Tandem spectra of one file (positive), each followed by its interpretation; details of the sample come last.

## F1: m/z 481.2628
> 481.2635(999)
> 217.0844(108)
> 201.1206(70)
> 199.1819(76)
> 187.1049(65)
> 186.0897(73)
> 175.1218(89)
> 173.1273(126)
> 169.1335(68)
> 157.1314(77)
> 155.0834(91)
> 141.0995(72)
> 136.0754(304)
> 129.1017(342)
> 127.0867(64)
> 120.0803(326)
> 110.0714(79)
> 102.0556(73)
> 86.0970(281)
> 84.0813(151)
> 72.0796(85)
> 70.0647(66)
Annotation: Small ions: 169.1335 C9H17N2O+, 136.0754 C8H10NO+, 127.0867 C6H11N2O+, 120.0803 C8H10N+, 86.0970 C5H12N+, 84.0813 C5H10N+, 70.0647 C4H8N+. Commonly read as 136.0754 (tyrosine immonium), 120.0803 (phenylalanine immonium), 86.0970 (leucine or isoleucine immonium), though other structures fit. Eluted at 188 s.

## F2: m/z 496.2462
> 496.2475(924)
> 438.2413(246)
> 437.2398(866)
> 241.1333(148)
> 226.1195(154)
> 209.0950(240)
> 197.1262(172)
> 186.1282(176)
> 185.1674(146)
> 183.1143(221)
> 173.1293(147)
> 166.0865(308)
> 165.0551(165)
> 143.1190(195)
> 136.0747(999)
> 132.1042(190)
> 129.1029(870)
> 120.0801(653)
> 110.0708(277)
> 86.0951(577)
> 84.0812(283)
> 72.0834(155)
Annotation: C27H34N3O6+; most likely C27H33N3O6 as [M+H]+. No structure assigned. A better scan would help confirm this. Eluted at 188 s.

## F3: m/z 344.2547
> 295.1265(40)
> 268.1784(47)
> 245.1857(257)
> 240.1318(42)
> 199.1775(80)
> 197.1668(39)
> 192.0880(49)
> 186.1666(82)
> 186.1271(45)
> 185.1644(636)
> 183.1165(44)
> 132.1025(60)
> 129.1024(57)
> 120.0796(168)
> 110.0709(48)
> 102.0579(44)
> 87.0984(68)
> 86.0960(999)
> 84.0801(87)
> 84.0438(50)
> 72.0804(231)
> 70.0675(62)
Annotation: Tentatively Val-Leu-Ile, CCC(C)C(NC(=O)C(CC(C)C)NC(=O)C(N)C(C)C)C(=O)O or a related isomer (C17H33N3O4, [M+H]+). Eluted at 189 s.
Structure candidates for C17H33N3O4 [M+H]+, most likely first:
- Val-Ile-Ile, CCC(C)C(NC(=O)C(NC(=O)C(N)C(C)C)C(C)CC)C(=O)O (0.06)
- Val-Ile-Leu, CCC(C)C(NC(=O)C(N)C(C)C)C(=O)NC(CC(C)C)C(=O)O (0.04)
- Val-Leu-Ile, CCC(C)C(NC(=O)C(CC(C)C)NC(=O)C(N)C(C)C)C(=O)O (0.03)
- other (0.87)

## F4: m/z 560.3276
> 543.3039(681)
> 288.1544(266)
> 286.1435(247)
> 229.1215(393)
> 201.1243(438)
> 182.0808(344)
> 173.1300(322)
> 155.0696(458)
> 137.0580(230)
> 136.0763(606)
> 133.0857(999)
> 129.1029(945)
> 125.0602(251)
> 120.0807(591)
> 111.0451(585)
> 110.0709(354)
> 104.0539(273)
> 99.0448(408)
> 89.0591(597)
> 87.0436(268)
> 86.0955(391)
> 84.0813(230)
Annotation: The ion is C24H50NO13+. A better scan would help confirm this. Eluted at 191 s.

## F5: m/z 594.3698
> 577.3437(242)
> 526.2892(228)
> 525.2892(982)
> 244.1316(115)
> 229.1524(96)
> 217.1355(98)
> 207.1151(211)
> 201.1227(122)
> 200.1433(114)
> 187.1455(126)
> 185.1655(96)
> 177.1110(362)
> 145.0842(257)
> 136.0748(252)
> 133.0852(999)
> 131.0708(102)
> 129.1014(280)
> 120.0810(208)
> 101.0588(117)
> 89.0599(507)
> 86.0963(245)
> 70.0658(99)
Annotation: The ion is C25H56NO14+. A better scan would help confirm this. Eluted at 192 s.

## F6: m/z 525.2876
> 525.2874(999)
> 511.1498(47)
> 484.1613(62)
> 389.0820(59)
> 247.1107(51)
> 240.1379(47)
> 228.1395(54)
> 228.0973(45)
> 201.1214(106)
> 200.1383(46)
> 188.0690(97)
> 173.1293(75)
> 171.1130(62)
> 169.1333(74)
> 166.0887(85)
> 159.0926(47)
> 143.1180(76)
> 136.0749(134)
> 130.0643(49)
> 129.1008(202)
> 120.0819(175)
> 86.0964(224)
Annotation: Small ions: 169.1333 C9H17N2O+, 143.1180 C7H15N2O+, 130.0643 C9H8N+, 86.0964 C5H12N+. Commonly read as 130.0643 (indole methylene), 86.0964 (leucine or isoleucine immonium), though other structures fit. Eluted at 195 s.

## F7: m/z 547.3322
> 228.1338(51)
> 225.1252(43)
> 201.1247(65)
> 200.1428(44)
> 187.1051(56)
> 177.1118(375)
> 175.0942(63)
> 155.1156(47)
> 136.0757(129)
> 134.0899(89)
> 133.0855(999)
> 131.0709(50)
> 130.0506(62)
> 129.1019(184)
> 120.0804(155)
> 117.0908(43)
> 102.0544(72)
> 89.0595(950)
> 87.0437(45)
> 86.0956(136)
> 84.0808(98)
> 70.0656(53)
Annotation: Small ions: 136.0757 C8H10NO+, 120.0804 C8H10N+, 102.0544 C4H8NO2+, 89.0595 C4H9O2+, 86.0956 C5H12N+, 84.0808 C5H10N+, 70.0656 C4H8N+. Commonly read as 120.0804 (phenylalanine immonium), 89.0595 (polyethylene glycol unit), though other structures fit. Eluted at 198 s.

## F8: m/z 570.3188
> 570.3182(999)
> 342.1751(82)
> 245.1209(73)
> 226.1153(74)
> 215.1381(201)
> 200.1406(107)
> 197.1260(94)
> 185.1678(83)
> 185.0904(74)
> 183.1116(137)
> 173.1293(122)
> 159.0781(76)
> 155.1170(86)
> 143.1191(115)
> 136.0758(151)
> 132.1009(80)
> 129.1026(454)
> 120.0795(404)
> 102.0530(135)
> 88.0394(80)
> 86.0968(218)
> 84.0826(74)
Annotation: Small ions: 136.0758 C8H10NO+, 88.0394 C3H6NO2+, 86.0968 C5H12N+. Commonly read as 136.0758 (tyrosine immonium), 86.0968 (leucine or isoleucine immonium), though other structures fit. Eluted at 200 s.

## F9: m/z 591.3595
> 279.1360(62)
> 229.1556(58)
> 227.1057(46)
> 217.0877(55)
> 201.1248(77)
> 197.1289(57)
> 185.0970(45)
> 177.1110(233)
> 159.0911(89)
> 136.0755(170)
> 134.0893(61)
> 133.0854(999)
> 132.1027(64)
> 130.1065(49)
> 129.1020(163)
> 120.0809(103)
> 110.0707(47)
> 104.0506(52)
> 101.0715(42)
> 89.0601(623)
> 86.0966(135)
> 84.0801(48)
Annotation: Small ions: 159.0911 C10H11N2+, 136.0755 C8H10NO+, 120.0809 C8H10N+, 89.0601 C4H9O2+, 86.0966 C5H12N+. Commonly read as 136.0755 (tyrosine immonium), 89.0601 (polyethylene glycol unit), though other structures fit. Eluted at 203 s.

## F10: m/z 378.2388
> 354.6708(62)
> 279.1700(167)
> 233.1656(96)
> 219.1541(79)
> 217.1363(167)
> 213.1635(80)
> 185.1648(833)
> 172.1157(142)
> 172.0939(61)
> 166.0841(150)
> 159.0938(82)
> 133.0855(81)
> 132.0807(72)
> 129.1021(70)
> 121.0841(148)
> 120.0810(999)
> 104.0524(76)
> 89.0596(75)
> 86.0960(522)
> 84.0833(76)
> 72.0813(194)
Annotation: Tentatively Val-Ile-Phe, CCC(C)C(NC(=O)C(N)C(C)C)C(=O)NC(Cc1ccccc1)C(=O)O or a related isomer (C20H31N3O4, [M+H]+). Eluted at 204 s.
Structure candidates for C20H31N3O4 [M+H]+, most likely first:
- Val-Leu-Phe, CC(C)CC(NC(=O)C(N)C(C)C)C(=O)NC(Cc1ccccc1)C(=O)O (0.19)
- Val-Ile-Phe, CCC(C)C(NC(=O)C(N)C(C)C)C(=O)NC(Cc1ccccc1)C(=O)O (0.08)
- other (0.73)

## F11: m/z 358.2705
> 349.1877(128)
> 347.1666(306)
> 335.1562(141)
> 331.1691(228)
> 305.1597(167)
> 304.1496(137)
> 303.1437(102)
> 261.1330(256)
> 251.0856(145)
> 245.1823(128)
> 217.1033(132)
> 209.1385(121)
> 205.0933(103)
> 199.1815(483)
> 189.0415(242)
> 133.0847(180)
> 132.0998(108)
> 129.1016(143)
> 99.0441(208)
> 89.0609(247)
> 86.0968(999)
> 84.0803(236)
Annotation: Main product ions: 99.0441 C5H7O2+, 86.0968 C5H12N+, 84.0803 C5H10N+. C18H36N3O4+; most likely C18H35N3O4 as [M+H]+. No structure assigned. Eluted at 205 s.

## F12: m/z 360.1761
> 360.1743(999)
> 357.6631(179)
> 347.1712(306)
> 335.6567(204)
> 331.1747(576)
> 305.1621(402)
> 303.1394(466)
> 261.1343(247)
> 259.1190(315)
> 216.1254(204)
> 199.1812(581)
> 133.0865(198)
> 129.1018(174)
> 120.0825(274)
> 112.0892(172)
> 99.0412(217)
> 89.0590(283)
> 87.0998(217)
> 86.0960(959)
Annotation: Small ions: 89.0590 C4H9O2+, 86.0960 C5H12N+. Commonly read as 89.0590 (polyethylene glycol unit), 86.0960 (leucine or isoleucine immonium), though other structures fit. Eluted at 206 s.

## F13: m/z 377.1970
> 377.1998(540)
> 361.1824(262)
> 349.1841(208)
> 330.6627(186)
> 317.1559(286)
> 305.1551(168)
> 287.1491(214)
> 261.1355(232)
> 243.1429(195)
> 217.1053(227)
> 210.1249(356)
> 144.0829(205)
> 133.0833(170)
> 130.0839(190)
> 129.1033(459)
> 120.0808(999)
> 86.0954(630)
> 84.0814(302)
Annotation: Small ions: 120.0808 C8H10N+, 84.0814 C5H10N+. Commonly read as 120.0808 (phenylalanine immonium), 84.0814 (lysine or pipecolate immonium), though other structures fit. Eluted at 206 s.

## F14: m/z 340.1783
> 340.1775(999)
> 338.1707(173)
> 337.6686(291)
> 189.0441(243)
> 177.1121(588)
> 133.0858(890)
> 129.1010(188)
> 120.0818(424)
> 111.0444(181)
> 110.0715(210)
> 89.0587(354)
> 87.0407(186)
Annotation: Tentative composition C14H30NO6S+. A better scan would help confirm this. Eluted at 207 s.

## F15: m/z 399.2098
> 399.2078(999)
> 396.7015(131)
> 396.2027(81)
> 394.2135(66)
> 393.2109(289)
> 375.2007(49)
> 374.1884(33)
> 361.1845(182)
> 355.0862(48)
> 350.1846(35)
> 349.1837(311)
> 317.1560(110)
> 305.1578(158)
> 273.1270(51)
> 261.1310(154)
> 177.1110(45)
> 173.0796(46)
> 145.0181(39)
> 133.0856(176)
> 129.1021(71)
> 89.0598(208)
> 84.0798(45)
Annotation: Small ions: 89.0598 C4H9O2+. Commonly read as 89.0598 (polyethylene glycol unit), though other structures fit. Eluted at 209 s.

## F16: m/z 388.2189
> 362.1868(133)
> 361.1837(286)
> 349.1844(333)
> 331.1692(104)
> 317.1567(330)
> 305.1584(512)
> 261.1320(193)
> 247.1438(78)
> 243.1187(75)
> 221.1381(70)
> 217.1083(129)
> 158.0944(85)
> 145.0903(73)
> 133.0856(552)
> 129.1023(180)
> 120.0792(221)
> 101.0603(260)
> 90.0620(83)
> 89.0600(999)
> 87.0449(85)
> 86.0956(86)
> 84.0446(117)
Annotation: Tentative composition C15H34NO10+. This spectrum alone may not be enough to confirm it. Eluted at 209 s.

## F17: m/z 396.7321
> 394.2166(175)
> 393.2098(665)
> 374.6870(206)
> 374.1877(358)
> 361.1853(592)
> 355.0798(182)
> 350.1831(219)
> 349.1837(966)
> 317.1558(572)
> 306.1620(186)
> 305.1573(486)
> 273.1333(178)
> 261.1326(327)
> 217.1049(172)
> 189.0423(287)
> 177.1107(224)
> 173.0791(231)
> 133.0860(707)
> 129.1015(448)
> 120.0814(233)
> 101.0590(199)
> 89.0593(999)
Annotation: Small ions: 89.0593 C4H9O2+. Commonly read as 89.0593 (polyethylene glycol unit), though other structures fit. Eluted at 209 s.

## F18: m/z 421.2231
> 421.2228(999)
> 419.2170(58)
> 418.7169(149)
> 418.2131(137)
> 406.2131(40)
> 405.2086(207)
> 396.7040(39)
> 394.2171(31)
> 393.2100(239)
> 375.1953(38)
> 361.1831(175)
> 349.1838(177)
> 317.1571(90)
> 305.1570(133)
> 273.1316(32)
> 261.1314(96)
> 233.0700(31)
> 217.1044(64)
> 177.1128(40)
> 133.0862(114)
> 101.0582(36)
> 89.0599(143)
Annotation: Small ions: 89.0599 C4H9O2+. Commonly read as 89.0599 (polyethylene glycol unit), though other structures fit. Eluted at 212 s.

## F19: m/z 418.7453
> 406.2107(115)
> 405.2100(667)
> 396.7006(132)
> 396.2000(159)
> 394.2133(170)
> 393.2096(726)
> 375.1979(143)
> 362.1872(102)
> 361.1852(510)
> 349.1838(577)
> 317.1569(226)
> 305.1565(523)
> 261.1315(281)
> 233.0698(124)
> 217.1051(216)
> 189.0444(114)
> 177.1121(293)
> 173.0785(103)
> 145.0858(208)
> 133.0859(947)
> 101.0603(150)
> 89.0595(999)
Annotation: Small ions: 145.0858 C7H13O3+, 101.0603 C5H9O2+, 89.0595 C4H9O2+. Commonly read as 89.0595 (polyethylene glycol unit), though other structures fit. Eluted at 212 s.

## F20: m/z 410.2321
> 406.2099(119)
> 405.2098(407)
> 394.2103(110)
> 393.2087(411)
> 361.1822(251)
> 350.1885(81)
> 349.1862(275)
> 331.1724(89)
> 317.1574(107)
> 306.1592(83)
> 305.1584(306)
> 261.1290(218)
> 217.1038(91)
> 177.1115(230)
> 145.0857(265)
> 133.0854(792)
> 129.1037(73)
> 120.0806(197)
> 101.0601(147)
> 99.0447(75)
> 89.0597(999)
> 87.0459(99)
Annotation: Small ions: 145.0857 C7H13O3+, 120.0806 C8H10N+, 101.0601 C5H9O2+, 89.0597 C4H9O2+. Commonly read as 120.0806 (phenylalanine immonium), 89.0597 (polyethylene glycol unit), though other structures fit. Eluted at 212 s.

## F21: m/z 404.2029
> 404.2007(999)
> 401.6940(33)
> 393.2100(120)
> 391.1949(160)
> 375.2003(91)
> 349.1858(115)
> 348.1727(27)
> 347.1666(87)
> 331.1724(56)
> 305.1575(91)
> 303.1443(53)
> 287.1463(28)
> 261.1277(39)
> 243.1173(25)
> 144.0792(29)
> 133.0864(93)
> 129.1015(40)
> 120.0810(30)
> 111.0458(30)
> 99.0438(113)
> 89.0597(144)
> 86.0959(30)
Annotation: Small ions: 120.0810 C8H10N+, 99.0438 C5H7O2+, 89.0597 C4H9O2+, 86.0959 C5H12N+. Commonly read as 120.0810 (phenylalanine immonium), 89.0597 (polyethylene glycol unit), 86.0959 (leucine or isoleucine immonium), though other structures fit. Eluted at 214 s.

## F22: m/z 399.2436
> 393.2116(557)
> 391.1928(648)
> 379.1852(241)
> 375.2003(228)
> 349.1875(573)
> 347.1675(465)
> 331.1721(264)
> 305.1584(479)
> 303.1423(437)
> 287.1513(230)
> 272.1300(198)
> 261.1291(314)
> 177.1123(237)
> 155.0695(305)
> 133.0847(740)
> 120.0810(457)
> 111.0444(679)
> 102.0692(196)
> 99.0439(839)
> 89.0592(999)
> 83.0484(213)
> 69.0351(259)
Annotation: Small ions: 120.0810 C8H10N+, 111.0444 C6H7O2+, 99.0439 C5H7O2+, 89.0592 C4H9O2+. Commonly read as 120.0810 (phenylalanine immonium), 89.0592 (polyethylene glycol unit), though other structures fit. Eluted at 214 s.

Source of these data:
Source: Homo sapiens
Acquired on: maXis
Preparation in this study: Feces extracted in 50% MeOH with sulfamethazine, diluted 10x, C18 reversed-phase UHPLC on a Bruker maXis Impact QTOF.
Sample metadata: extract: 50% methanol; material: feces; treatment: with buffer; method: C18 RP-UHPLC, Bruker maXis Impact; clinical group: HIV infection with opioid and methamphetamine addiction
Study: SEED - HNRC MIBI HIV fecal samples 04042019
Keywords: CMI, SEED, HIV, fecal, Human
